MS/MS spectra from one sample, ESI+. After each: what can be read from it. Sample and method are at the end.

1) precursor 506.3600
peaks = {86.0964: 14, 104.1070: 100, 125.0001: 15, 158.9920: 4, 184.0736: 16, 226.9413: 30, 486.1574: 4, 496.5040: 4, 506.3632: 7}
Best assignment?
Probably LPC O-18:2, C26H52NO6P, as [M+H]+. It comes off at 6.2 min.
Peak formulas, by exact mass: 86.0964 = C5H12N+; 104.1070 = C5H14NO+; 125.0001 = C2H6O4P+; 184.0736 = C5H15NO4P+; 506.3632 = C26H53NO6P+ precursor

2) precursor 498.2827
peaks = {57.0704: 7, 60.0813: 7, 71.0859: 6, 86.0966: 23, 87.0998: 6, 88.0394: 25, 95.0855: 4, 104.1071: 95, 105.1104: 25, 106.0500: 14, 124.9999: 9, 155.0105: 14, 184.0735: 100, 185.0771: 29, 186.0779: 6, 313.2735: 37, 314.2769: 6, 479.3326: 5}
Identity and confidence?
Probably LPS 16:0, C22H44NO9P, as [M+H]+. A better scan would help confirm this. It comes off at 6.2 min.
Peak formulas, by exact mass: 57.0704 = C4H9+; 60.0813 = C3H10N+; 71.0859 = C5H11+; 86.0966 = C5H12N+; 88.0394 = C3H6NO2+; 95.0855 = C7H11+; 104.1071 = C5H14NO+; 106.0500 = C3H8NO3+; 124.9999 = C2H6O4P+; 155.0105 = C3H8O5P+; 184.0735 = C5H15NO4P+; 313.2735 = C19H37O3+

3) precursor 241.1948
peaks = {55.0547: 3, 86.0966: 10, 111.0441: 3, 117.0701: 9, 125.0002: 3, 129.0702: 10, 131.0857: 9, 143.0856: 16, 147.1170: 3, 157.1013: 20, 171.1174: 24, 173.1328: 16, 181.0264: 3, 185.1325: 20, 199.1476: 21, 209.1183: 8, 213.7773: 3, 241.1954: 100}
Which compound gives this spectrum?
Neutral losses: C3H6 to 199.1476, C4H8 to 185.1325, C5H8 to 173.1328. Small ions: 173.1328 C13H17+, 171.1174 C13H15+, 157.1013 C12H13+, 147.1170 C11H15+, 143.0856 C11H11+, 131.0857 C10H11+, 129.0702 C10H9+, 117.0701 C9H9+, 55.0547 C4H7+. It comes off at 6.2 min.

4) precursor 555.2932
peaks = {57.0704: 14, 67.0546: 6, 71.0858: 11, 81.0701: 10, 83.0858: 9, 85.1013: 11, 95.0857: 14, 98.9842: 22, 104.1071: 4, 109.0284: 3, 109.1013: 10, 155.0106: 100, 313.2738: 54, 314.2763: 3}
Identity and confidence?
Probably LPI 16:0, C25H49O12P, as [M+H-H2O]+. It comes off at 6.2 min.
Peak formulas, by exact mass: 57.0704 = C4H9+; 67.0546 = C5H7+; 71.0858 = C5H11+; 81.0701 = C6H9+; 83.0858 = C6H11+; 85.1013 = C6H13+; 95.0857 = C7H11+; 98.9842 = H4O4P+; 109.1013 = C8H13+; 155.0106 = C3H8O5P+; 313.2738 = C19H37O3+

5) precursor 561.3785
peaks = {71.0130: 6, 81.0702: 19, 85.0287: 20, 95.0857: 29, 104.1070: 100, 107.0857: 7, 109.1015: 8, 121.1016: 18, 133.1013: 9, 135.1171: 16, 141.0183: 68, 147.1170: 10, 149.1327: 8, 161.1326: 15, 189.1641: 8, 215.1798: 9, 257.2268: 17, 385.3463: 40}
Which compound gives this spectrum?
Neutral losses: C6H8O6 to 385.3463. Small ions: 161.1326 C12H17+, 149.1327 C11H17+, 147.1170 C11H15+, 135.1171 C10H15+, 133.1013 C10H13+, 121.1016 C9H13+, 109.1015 C8H13+, 107.0857 C8H11+, 104.1070 C5H14NO+, 95.0857 C7H11+, 85.0287 C4H5O2+, 81.0702 C6H9+, 71.0130 C3H3O2+. Often a marker: 104.1070 (choline); isomers are possible. It comes off at 6.2 min.

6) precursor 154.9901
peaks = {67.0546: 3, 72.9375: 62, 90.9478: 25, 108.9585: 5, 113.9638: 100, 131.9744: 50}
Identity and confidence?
Likely inorganic or metal-containing ion. It comes off at 6.2 min.

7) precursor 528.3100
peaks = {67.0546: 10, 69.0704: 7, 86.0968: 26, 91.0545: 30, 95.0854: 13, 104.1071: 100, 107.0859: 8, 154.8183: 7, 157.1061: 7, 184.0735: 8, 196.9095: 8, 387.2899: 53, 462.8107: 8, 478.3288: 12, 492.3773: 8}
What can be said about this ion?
Tentative composition C27H47NO7P+. A better scan would help confirm this. It comes off at 6.2 min.
Peak formulas, by exact mass: 67.0546 = C5H7+; 69.0704 = C5H9+; 86.0968 = C5H12N+; 91.0545 = C7H7+; 95.0854 = C7H11+; 104.1071 = C5H14NO+; 107.0859 = C8H11+; 184.0735 = C5H15NO4P+; 387.2899 = C25H39O3+

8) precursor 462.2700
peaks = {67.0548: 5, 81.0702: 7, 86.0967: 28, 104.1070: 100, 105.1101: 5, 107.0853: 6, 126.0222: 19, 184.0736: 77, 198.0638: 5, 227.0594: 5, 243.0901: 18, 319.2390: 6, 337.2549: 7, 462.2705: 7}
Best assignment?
Small ions: 107.0853 C8H11+, 104.1070 C5H14NO+, 86.0967 C5H12N+, 81.0702 C6H9+. Often a marker: 104.1070 (choline); isomers are possible. It comes off at 6.2 min.

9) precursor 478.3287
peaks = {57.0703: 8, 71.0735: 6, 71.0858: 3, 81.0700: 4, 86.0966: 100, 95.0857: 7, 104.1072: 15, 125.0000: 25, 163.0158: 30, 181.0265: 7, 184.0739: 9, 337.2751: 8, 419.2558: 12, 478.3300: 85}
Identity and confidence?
Probably LPC 16:0, C24H50NO7P, as [M+H-H2O]+. It comes off at 6.2 min.
Peak formulas, by exact mass: 57.0703 = C4H9+; 86.0966 = C5H12N+; 95.0857 = C7H11+; 104.1072 = C5H14NO+; 125.0000 = C2H6O4P+; 163.0158 = C5H8O4P+; 181.0265 = C5H10O5P+; 184.0739 = C5H15NO4P+; 337.2751 = C21H37O3+; 419.2558 = C21H40O6P+ loss of C3H9N; 478.3300 = C24H49NO6P+ precursor

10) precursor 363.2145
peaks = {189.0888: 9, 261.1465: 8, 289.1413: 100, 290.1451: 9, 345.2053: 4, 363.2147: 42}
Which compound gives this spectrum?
Tentative composition C19H32NaO5+. It comes off at 6.3 min.
Peak formulas, by exact mass: 189.0888 = C10H14NaO2+; 261.1465 = C14H22NaO3+; 289.1413 = C15H22NaO4+ loss of C4H10O; 363.2147 = C19H32NaO5+ precursor

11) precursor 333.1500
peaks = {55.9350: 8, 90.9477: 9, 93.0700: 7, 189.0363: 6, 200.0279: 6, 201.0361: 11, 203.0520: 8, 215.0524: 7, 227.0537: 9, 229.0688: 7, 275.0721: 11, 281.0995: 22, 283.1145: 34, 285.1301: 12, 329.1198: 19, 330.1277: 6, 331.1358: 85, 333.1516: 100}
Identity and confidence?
Small ions: 93.0700 C7H9+. It comes off at 6.3 min.

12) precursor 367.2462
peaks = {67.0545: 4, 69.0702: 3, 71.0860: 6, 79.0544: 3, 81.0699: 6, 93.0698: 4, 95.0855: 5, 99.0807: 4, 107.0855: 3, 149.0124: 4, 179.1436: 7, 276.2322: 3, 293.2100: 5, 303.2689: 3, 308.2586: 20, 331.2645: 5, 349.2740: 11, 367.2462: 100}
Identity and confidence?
Tentative composition C19H36NaO5+. This ion alone may not settle the call. It comes off at 6.3 min.
Peak formulas, by exact mass: 67.0545 = C5H7+; 69.0702 = C5H9+; 71.0860 = C5H11+; 79.0544 = C6H7+; 81.0699 = C6H9+; 93.0698 = C7H9+; 95.0855 = C7H11+; 99.0807 = C6H11O+; 107.0855 = C8H11+; 179.1436 = C12H19O+; 293.2100 = C16H30NaO3+ loss of C3H6O2; 367.2462 = C19H36NaO5+ precursor

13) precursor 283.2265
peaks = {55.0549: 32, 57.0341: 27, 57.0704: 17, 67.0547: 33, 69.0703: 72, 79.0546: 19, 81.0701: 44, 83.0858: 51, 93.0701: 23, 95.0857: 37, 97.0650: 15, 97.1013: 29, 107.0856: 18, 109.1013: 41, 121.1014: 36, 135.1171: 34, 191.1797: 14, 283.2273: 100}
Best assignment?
A weak lead: MG 14:1, C17H32O4, [M+H-H2O]+. It comes off at 6.4 min.
Peak formulas, by exact mass: 55.0549 = C4H7+; 57.0341 = C3H5O+; 57.0704 = C4H9+; 67.0547 = C5H7+; 69.0703 = C5H9+; 79.0546 = C6H7+; 81.0701 = C6H9+; 83.0858 = C6H11+; 93.0701 = C7H9+; 95.0857 = C7H11+; 97.0650 = C6H9O+; 97.1013 = C7H13+; 107.0856 = C8H11+; 109.1013 = C8H13+; 121.1014 = C9H13+; 135.1171 = C10H15+; 191.1797 = C14H23+ loss of C3H8O3; 283.2273 = C17H31O3+ precursor

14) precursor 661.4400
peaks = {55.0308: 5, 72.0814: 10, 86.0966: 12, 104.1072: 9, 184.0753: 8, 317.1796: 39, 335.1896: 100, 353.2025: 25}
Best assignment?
Small ions: 104.1072 C5H14NO+, 86.0966 C5H12N+, 72.0814 C4H10N+. It comes off at 6.4 min.

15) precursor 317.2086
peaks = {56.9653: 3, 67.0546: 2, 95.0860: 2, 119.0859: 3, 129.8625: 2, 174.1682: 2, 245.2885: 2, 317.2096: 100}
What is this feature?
Ion formula C18H30NaO3+; adduct and structure open. This ion alone may not settle the call. It comes off at 6.4 min.

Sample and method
Source: Mus musculus
Mass spectrometer: Q Exactive
This injection: material: ileum; method: reverse phase C18, positive ESI, Q Exactive; extract: methanol-water (1:1)
Data set: ABX 3D Mouse Plates 1-16
Keywords: 3DMouse
